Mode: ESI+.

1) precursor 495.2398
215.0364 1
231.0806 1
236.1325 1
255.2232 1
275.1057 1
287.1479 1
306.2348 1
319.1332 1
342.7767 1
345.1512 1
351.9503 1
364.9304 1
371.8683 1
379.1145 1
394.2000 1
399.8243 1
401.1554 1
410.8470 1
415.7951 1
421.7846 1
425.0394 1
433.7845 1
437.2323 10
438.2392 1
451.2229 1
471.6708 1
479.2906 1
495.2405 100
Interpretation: Ion formula probably C20H40NaO12+. A better scan would help confirm this. Confidence 0.73. RT = 42 s

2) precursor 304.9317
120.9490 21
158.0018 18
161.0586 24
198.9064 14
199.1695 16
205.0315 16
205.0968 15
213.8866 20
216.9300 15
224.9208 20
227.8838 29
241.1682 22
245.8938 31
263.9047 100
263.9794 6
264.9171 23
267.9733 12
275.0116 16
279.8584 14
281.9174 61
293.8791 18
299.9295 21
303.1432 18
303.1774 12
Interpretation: Reads as inorganic or metal-containing ion. Confidence 0.65. RT = 62 s

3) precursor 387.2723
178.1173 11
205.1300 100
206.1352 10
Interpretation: Ion formula probably C20H36N4NaO2+. This ion alone may not settle the call. Confidence 0.79. RT = 73 s

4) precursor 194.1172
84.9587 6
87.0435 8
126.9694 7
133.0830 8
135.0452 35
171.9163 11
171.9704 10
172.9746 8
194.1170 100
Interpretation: Ion formula probably C11H16NO2+. RT = 84 s

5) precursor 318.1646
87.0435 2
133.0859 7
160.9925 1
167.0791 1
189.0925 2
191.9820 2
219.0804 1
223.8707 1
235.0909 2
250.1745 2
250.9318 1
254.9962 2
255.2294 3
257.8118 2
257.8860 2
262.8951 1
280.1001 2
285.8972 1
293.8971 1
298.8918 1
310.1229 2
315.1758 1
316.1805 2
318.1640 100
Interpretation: No annotation. RT = 91 s

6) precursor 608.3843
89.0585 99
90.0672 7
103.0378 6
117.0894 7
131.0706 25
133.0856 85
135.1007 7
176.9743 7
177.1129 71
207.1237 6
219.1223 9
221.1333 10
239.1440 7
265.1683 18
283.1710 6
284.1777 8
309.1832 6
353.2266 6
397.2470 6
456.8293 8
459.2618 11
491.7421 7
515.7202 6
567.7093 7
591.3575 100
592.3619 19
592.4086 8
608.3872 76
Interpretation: Losses from the precursor: NH3 to 591.3575. Likely HO-PEG13-OH, OCCOCCOCCOCCOCCOCCOCCOCCOCCOCCOCCOCCOCCO (C26H54O14, [M+NH4]+). Likely class: Organooxygen compounds. Confidence 0.82. RT = 93 s.
Candidates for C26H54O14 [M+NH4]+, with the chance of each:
- HO-PEG13-OH, OCCOCCOCCOCCOCCOCCOCCOCCOCCOCCOCCOCCOCCO: 0.82
- none of these: 0.18

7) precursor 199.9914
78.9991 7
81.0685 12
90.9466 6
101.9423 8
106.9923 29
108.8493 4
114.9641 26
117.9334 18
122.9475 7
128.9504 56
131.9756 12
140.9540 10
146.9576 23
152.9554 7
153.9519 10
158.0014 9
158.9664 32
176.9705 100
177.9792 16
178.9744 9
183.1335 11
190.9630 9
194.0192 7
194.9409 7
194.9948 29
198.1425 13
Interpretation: Reads as inorganic or metal-containing ion. Confidence 0.65. RT = 95 s

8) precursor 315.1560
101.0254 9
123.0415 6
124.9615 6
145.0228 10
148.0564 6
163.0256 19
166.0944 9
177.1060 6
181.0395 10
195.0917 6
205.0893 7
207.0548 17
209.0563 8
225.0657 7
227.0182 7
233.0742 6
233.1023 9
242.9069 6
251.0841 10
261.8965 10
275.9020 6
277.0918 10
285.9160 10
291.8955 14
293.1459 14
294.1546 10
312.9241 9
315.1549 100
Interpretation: No confident match or formula. RT = 98 s

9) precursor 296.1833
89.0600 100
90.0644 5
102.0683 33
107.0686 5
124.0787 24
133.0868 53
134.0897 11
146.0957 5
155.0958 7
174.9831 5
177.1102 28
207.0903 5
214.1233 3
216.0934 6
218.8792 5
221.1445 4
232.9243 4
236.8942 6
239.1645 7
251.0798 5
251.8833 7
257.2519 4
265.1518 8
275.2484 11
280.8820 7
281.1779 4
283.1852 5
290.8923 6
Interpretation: Unassigned. RT = 100 s

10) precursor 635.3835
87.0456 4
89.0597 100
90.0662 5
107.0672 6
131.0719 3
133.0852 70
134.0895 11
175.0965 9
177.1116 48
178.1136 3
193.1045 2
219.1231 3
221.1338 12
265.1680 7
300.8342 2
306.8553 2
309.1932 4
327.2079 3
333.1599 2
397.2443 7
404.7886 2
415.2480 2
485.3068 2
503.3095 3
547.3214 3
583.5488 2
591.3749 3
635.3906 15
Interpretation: Likely HO-PEG14-OH, OCCOCCOCCOCCOCCOCCOCCOCCOCCOCCOCCOCCOCCOCCO (C28H58O15, [M+H]+). Likely class: Organooxygen compounds. Confidence 0.79. RT = 127 s.
Candidates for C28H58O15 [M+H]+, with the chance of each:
- HO-PEG14-OH, OCCOCCOCCOCCOCCOCCOCCOCCOCCOCCOCCOCCOCCOCCO: 0.79
- none of these: 0.21

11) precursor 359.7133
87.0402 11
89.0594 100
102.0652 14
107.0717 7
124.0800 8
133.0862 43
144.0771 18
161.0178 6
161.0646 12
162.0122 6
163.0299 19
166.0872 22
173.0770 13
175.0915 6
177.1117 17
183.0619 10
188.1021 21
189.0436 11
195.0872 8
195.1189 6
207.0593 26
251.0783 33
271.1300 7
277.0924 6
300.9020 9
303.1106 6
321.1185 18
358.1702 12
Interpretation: No annotation. RT = 137 s

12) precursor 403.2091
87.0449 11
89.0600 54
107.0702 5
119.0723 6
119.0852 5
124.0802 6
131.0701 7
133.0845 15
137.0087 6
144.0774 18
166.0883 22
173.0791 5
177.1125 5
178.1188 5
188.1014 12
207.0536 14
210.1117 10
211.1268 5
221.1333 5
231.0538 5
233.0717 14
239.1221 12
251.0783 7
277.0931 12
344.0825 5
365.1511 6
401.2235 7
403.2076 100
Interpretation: Unassigned. RT = 145 s

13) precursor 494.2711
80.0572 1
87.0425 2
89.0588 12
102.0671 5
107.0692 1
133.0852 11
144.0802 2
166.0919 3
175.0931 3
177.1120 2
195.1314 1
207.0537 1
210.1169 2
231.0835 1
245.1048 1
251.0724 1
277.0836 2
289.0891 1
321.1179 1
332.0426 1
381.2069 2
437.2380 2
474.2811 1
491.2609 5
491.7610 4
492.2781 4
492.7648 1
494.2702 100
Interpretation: Not annotated. RT = 151 s

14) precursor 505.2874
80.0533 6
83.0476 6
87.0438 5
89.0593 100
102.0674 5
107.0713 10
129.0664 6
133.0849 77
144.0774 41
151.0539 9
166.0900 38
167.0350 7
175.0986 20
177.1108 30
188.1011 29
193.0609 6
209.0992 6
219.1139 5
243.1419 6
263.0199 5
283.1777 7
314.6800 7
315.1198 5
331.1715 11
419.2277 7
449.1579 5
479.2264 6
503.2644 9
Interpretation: Unassigned. RT = 153 s

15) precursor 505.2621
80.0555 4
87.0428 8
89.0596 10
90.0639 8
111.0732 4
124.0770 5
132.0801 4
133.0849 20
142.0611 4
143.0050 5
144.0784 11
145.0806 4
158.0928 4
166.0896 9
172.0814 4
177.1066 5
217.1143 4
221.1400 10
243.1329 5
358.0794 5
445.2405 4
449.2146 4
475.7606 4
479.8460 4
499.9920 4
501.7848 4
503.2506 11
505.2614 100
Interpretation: Losses from the precursor: C2H4O2 to 445.2405. RT = 156 s

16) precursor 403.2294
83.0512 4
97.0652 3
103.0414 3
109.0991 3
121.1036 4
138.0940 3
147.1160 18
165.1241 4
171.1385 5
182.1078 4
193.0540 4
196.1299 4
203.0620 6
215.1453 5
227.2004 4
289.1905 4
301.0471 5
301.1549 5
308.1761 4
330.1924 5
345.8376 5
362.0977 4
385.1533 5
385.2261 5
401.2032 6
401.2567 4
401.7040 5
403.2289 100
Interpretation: Ion formula probably C24H35O3S+. RT = 173 s

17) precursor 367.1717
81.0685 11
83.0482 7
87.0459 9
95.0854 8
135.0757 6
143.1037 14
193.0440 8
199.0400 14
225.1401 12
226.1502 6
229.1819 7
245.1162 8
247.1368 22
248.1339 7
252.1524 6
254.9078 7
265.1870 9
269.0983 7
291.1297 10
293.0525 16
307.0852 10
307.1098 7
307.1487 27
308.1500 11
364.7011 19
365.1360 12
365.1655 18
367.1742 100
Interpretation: Losses from the precursor: C2H4O2 to 307.1487. Ion formula probably C17H28NaO7+. A better scan would help confirm this. RT = 178 s

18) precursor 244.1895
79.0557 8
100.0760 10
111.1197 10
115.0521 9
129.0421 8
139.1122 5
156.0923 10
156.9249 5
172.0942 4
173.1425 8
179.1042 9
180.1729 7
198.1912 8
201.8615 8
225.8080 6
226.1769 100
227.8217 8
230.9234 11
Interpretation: Composition C13H26NO3+; not identified further. A better scan would help confirm this. RT = 180 s

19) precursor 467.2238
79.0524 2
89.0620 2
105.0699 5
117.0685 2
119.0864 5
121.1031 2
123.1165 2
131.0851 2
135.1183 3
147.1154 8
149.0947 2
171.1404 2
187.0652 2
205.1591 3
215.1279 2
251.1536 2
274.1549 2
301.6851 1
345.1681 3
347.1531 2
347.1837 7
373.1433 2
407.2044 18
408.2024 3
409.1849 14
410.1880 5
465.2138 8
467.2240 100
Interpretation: Ion formula probably C22H36NaO9+. A better scan would help confirm this. RT = 194 s

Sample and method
Organism: Homo sapiens
Acquired on: maXis
Method: maXis QTOF LC-MS
Dataset: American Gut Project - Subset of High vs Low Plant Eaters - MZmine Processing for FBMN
